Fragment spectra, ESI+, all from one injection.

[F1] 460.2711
++++ (>50%): 119.0856 [C9H11+]. +++ (20-50%): 133.0648 [C9H9O+]; 135.0804 [C9H11O+]. ++ (5-20%): 107.0855 [C8H11+]; 109.1009 [C8H13+]; 113.0595 [C6H9O2+]; 120.0888; 149.0960 [C10H13O+]; 281.1385 [C15H21O5+]. + (<5%): 69.0339 [C4H5O+]; 81.0699; 89.0598; 95.0855 [C7H11+]; 121.1007; 147.1167; 263.1280 [C15H19O4+]; 415.2114.
ID: C26H38NO6+; most likely C26H34O6 as [M+NH4]+. No structure assigned. Estimated probability 0.80. It comes off at 301 s.

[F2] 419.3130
++++ (>50%): 57.0704 [C4H9+]; 71.0858 [C5H11+]; 85.1013 [C6H13+]; 149.0234 [C8H5O3+]. +++ (20-50%): 193.1222 [C12H17O2+]. ++ (5-20%): 135.0802 [C9H11O+]. + (<5%): 72.0893; 81.0701; 85.0647; 86.1046; 90.9760; 97.1014; 107.0856; 109.1009; 140.0341; 161.1321; 175.1111; 251.1646; 413.9800.
ID: C26H43O4+; most likely C26H42O4 as [M+H]+. No structure assigned. Likely class: Benzene and substituted derivatives. Estimated probability 0.96. It comes off at 294 s.
Candidates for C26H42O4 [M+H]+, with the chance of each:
Diisononyl phthalate, CC(C)CCCCCCOC(=O)c1ccccc1C(=O)OCCCCCCC(C)C 30%
Bis(3,5,5-trimethylhexyl) phthalate, CC(CCOC(=O)c1ccccc1C(=O)OCCC(C)CC(C)(C)C)CC(C)(C)C 5%
bis(2,4-dimethylheptyl) benzene-1,2-dicarboxylate, CCCC(C)CC(C)COC(=O)c1ccccc1C(=O)OCC(C)CC(C)CCC 3%
something else 62%

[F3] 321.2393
++++ (>50%): 321.2407 [C18H34NaO3+ (precursor)]. ++ (5-20%): 55.0547 [C4H7+]; 57.0705 [C4H9+]; 69.0702 [C5H9+]; 72.8809; 80.0675; 81.0702 [C6H9+]; 83.0858 [C6H11+]; 93.0699 [C7H9+]; 95.0490 [C6H7O+]; 95.0856 [C7H11+]; 107.0856 [C8H11+]; 109.0645 [C7H9O+]; 109.1008 [C8H13+]; 123.0801 [C8H11O+]; 123.1168 [C9H15+]; 133.1014 [C10H13+]; 155.1440 [C10H19O+]; 171.1156; 179.1425 [C12H19O+]; 185.1531 [C11H21O2+]; 299.0611; 303.2321.
ID: Ion formula probably C18H34NaO3+. The call may need more than this one scan. Estimated probability 0.63. It comes off at 306 s.
Candidates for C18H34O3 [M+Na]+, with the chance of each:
FA 18:1+1O, CCCCCCCCC1OC1CCCCCCCC(=O)O 23%
something else 77%

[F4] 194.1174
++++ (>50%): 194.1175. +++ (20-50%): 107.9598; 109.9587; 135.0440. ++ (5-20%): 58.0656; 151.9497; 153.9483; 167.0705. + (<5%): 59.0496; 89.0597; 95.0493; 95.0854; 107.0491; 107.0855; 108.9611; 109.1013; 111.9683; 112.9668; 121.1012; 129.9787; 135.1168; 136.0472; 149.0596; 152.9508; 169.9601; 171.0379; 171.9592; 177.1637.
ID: C11H16NO2+; most likely C11H15NO2 as [M+H]+. No structure assigned. It comes off at 305 s.

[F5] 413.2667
++++ (>50%): 413.2663 [C24H38NaO4+ (precursor)]. ++ (5-20%): 355.2633 [C24H35O2+ (loss of H3NaO2)]. + (<5%): 81.0700 [C6H9+]; 93.0698 [C7H9+]; 95.0856 [C7H11+]; 105.0698 [C8H9+]; 107.0854 [C8H11+]; 109.1011 [C8H13+]; 119.0855 [C9H11+]; 121.1010 [C9H13+]; 133.1013 [C10H13+]; 135.1166 [C10H15+]; 145.1011 [C11H13+]; 147.1167 [C11H15+]; 159.1169 [C12H15+]; 161.1329 [C12H17+]; 201.1631 [C15H21+]; 211.1477 [C16H19+]; 213.1638 [C16H21+]; 227.1798 [C17H23+]; 247.1686; 319.2429 [C24H31+ (loss of H7NaO4)]; 337.2524; 357.2797; 358.2818; 359.2856; 360.2896; 373.2740 [C24H37O3+ (loss of HNaO)].
ID: [M+Na]+ of C24H38O4; a weak lead is 7alpha-hydroxy-3-oxo-5beta-cholan-24-oate, CC(CCC(=O)O)C1CCC2C3C(O)CC4CC(=O)CCC4(C)C3CCC12C or something close to it. Likely class: Steroids and steroid derivatives. This ion alone may not settle the call. Estimated probability 0.61. It comes off at 297 s.

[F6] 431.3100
++++ (>50%): 119.0855 [C9H11+]. +++ (20-50%): 98.9842; 135.0805 [C9H11O+]. ++ (5-20%): 81.0702 [C6H9+]; 89.0599; 95.0859 [C7H11+]; 107.0855 [C8H11+]; 133.0649 [C9H9O+]; 413.3042; 414.3064; 431.3120 [C22H43N2O6+ (precursor)]. + (<5%): 69.0339; 69.0701; 74.9998; 87.0443; 90.9766; 93.0698; 109.1013 [C8H13+]; 121.1014; 133.0858; 133.1009; 145.1011; 149.1318; 161.1329; 210.9518; 211.1690; 281.1371; 311.2929.
ID: C22H43N2O6+; most likely C22H42N2O6 as [M+H]+. No structure assigned. Likely class: Carboxylic acids and derivatives. This scan alone may not settle the call. Estimated probability 0.85. It comes off at 305 s.
Candidates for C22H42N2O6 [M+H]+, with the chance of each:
N-3-hydroxy-13-methyl-hexadecanoyl glycyl-serine, CC(C)CCCCCCCCCCCC(O)CC(=O)NCC(=O)NC(CO)C(=O)O 30%
CCCCCCCCCCCCCCC(O)CC(=O)NCC(=O)NC(CO)C(=O)O (in silico) 3%
CCCC(C)CCCCCCCCCC(O)CC(=O)NCC(=O)NC(CO)C(=O)O 3%
something else 64%

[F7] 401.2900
++++ (>50%): 401.2878 [C20H42NaO6+ (precursor)]. +++ (20-50%): 115.0366 [C3H8NaO3+]; 359.1592. ++ (5-20%): 81.0700 [C6H9+]; 95.0856 [C7H11+]; 109.1013 [C8H13+]; 360.1632; 383.3315. + (<5%): 57.0704 [C4H9+]; 69.0704 [C5H9+]; 87.0438 [C4H7O2+]; 89.0597 [C4H9O2+]; 93.0697 [C7H9+]; 97.1009 [C7H13+]; 107.0859 [C8H11+]; 119.0852 [C9H11+]; 120.0658; 121.1013 [C9H13+]; 133.0859 [C6H13O3+]; 135.1166 [C10H15+]; 147.1168 [C11H15+]; 159.1163 [C12H15+]; 161.1322 [C12H17+]; 214.9871; 283.2634 [C18H35O2+]; 285.1481; 313.1781; 367.1786.
ID: C20H42NaO6+; most likely C20H42O6 as [M+Na]+. No structure assigned. This scan alone may not settle the call. Estimated probability 0.77. It comes off at 306 s.

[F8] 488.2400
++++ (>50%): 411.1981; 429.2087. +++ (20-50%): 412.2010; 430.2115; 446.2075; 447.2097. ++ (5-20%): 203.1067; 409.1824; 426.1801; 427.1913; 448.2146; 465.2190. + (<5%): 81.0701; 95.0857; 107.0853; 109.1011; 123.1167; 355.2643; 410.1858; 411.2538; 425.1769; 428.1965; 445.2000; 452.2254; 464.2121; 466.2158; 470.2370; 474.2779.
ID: Formula candidates: C30H34NO5+, score 0.08. It comes off at 298 s.

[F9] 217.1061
++++ (>50%): 111.0442 [C6H7O2+]; 155.0703 [C8H11O3+ (loss of C2H6O2)]; 173.0810 [C8H13O4+ (loss of C2H4O)]; 217.1060 [C10H17O5+ (precursor)]. +++ (20-50%): 152.9641. ++ (5-20%): 55.0549 [C4H7+]; 69.0703 [C5H9+]; 80.9480; 83.0493 [C5H7O+]; 89.0598 [C4H9O2+]; 101.0598 [C5H9O2+]; 129.0547 [C6H9O3+ (loss of C4H8O2)]; 129.0698; 134.9539; 151.9372; 156.0745; 157.0264; 199.0965 [C10H15O4+ (loss of H2O)]. + (<5%): 83.0859 [C6H11+]; 111.1173; 127.0752 [C7H11O2+ (loss of C3H6O3)]; 133.9278; 147.0796; 174.0845; 176.9720; 193.0035; 195.0010; 200.0994.
ID: [M+H]+ of C10H16O5; a weak lead is Lactone G (AA-DEG), O=C1CCCCC(=O)OCCOCCO1 or something close to it. Estimated probability 0.60. It comes off at 294 s.
Candidates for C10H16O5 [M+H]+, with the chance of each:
Lactone G (AA-DEG), O=C1CCCCC(=O)OCCOCCO1 48%
something else 52%

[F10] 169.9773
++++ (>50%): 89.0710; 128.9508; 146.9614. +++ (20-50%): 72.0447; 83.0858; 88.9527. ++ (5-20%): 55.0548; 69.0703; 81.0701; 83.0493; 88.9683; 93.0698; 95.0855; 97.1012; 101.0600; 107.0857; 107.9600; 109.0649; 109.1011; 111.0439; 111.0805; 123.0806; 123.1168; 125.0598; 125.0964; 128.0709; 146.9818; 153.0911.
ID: No annotation. It comes off at 293 s.

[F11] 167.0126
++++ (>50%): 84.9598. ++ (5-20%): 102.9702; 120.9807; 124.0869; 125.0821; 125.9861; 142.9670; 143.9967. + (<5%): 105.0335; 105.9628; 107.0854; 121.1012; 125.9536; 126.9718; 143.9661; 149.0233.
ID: Likely calcium adduct ion: CaC5H7N2O2+. Estimated probability 0.86. It comes off at 305 s.

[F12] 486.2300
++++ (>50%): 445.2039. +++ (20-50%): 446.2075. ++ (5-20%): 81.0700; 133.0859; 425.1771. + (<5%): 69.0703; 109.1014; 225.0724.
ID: By mass alone: 81.0700 C6H9+. Formula candidates: C30H32NO5+, score 0.10. It comes off at 300 s.

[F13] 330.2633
++++ (>50%): 67.0546 [C5H7+]; 81.0700 [C6H9+]; 93.0700 [C7H9+]; 95.0855 [C7H11+]; 98.9841; 109.1014 [C8H13+]; 124.0865; 139.1116 [C9H15O+]; 207.1247; 277.2161 [C18H29O2+ (loss of 2 H2O + NH3)]. +++ (20-50%): 55.0548 [C4H7+]; 69.0702 [C5H9+]; 83.0856 [C6H11+]; 107.0855 [C8H11+]; 119.0854 [C9H11+]; 121.1012 [C9H13+]; 135.1165 [C10H15+]; 155.1066 [C9H15O2+]; 165.1134; 173.1169 [C9H17O3+]; 189.1115 [C9H17O4+]; 264.8730; 295.2255 [C18H31O3+ (loss of H2O + NH3)]. ++ (5-20%): 79.0543 [C6H7+]; 125.0960 [C8H13O+]; 133.1013 [C10H13+]; 147.1167 [C11H15+]; 161.1328 [C12H17+].
ID: C18H36NO4+; most likely C18H32O4 as [M+NH4]+. No structure assigned. Estimated probability 0.92. It comes off at 293 s.

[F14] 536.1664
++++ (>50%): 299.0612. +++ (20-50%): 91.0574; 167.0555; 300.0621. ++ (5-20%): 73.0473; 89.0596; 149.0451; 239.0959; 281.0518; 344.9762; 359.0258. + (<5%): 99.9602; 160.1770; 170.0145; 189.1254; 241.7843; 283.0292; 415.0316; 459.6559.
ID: Likely siloxane background ion. Estimated probability 0.95. It comes off at 292 s.

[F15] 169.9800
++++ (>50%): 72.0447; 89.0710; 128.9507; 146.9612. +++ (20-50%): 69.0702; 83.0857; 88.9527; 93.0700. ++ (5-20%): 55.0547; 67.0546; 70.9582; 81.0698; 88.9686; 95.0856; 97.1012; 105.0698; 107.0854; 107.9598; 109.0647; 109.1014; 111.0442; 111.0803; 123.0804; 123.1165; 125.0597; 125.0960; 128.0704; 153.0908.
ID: Unassigned. It comes off at 304 s.

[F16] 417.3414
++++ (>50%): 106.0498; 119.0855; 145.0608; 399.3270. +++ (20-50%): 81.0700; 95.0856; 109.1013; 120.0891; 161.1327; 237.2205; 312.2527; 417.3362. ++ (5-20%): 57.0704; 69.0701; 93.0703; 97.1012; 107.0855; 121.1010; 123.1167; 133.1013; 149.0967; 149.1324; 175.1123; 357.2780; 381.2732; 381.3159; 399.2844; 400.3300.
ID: By mass alone: 161.1327 C12H17+, 149.1324 C11H17+, 149.0967 C10H13O+, 133.1013 C10H13+, 123.1167 C9H15+, 121.1010 C9H13+, 119.0855 C9H11+, 109.1013 C8H13+, 107.0855 C8H11+, 106.0498 C3H8NO3+, 97.1012 C7H13+, 95.0856 C7H11+, 93.0703 C7H9+, 81.0700 C6H9+, 69.0701 C5H9+, 57.0704 C4H9+. It comes off at 304 s.

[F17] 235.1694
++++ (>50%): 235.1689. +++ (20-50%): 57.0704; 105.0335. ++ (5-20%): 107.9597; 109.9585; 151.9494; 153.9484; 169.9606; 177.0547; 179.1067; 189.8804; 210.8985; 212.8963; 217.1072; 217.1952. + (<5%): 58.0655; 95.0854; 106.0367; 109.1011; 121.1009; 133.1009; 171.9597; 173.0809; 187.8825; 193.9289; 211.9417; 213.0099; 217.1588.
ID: C15H23O2+; most likely C15H22O2 as [M+H]+. No structure assigned. It comes off at 303 s.

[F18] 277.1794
++++ (>50%): 57.0704 [C4H9+]; 147.0440 [C9H7O2+ coumaroyl acylium]; 165.0547 [C9H9O3+]; 221.1174 [C13H17O3+ (loss of C4H8)]. ++ (5-20%): 121.1013 [C9H13+]; 148.0474; 166.0581; 203.1065 [C13H15O2+ (loss of C4H10O)]; 222.1218; 235.1680 [C15H23O2+ (loss of C2H2O)]; 277.1793 [C17H25O3+ (precursor)]. + (<5%): 90.9768; 93.0699 [C7H9+]; 107.0855; 135.1167; 149.1326; 157.0499; 213.9223; 259.1693 [C17H23O2+ (loss of H2O)].
ID: Likely 3,5-Di-tert-butyl-4-hydroxycinnamic acid, (E)-, CC(C)(C)c1cc(C=CC(=O)O)cc(C(C)(C)C)c1O (C17H24O3, [M+H]+). Likely class: Cinnamic acids and derivatives. Estimated probability 0.71. It comes off at 304 s.
Candidates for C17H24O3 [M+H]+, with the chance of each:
3,5-Di-tert-butyl-4-hydroxycinnamic acid, (E)-, CC(C)(C)c1cc(C=CC(=O)O)cc(C(C)(C)C)c1O 71%
6,8-ditert-butyl-2-hydroxy-2,3-dihydrochromen-4-one, CC(C)(C)c1cc2c(c(C(C)(C)C)c1)OC(O)CC2=O 4%
something else 25%

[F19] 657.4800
++++ (>50%): 59.0496 [C3H7O+]. +++ (20-50%): 89.0598 [C4H9O2+]; 117.0910 [C6H13O2+]. ++ (5-20%): 57.0338 [C3H5O+]; 115.0750 [C6H11O2+]; 133.0862 [C6H13O3+]; 175.1335 [C9H19O3+]; 435.1812; 560.7194. + (<5%): 59.0025; 60.0529; 80.0545; 102.9053; 108.8741; 153.0150; 257.9703; 321.7304; 424.8567.
ID: Likely PPG (11), CC(O)COC(C)COC(C)COC(C)COC(C)COC(C)COC(C)COC(C)COC(C)COC(C)COC(C)CO (C33H68O12, [M+H]+). Likely class: Organooxygen compounds. Estimated probability 0.89. It comes off at 292 s.
Candidates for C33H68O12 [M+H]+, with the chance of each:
PPG (11), CC(O)COC(C)COC(C)COC(C)COC(C)COC(C)COC(C)COC(C)COC(C)COC(C)COC(C)CO 89%
something else 11%

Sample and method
Sample origin: Rattus norvegicus
MS platform: Q Exactive
Sample: material: feces
Project: ONR RatStudy
